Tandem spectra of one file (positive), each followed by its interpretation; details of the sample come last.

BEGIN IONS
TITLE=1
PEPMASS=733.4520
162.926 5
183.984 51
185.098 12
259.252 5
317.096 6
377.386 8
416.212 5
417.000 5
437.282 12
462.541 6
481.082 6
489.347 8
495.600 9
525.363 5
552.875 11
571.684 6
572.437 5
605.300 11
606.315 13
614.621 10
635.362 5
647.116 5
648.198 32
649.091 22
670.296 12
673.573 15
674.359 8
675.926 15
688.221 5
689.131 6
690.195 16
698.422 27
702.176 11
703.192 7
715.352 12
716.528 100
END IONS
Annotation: Best ion formula, uncertain: C41H65O11+. A better scan would help confirm this. Some main peaks are unassigned, so the spectrum may be mixed. Eluted at 1734 s.

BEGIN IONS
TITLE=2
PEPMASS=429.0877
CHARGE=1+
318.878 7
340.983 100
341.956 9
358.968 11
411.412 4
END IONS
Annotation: Likely siloxane background ion. A better scan would help confirm this. Eluted at 1735 s.

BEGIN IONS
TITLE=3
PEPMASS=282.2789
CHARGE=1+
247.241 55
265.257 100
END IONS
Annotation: Ion formula C18H36NO+; adduct and structure open. Some main peaks are unassigned, so the spectrum may be mixed. Eluted at 1741 s.

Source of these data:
Sample origin: Homo sapiens
Acquired on: LTQ Orbitrap Velos
Study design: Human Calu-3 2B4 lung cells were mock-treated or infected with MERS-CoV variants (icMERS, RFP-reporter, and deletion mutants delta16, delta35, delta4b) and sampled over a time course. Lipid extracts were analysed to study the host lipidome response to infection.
Sample metadata: time: 3 hours; method: lipidomics, positive mode; material: Calu-3 2B4 cells; treatment: MERS-CoV expressing RFP infection
Study: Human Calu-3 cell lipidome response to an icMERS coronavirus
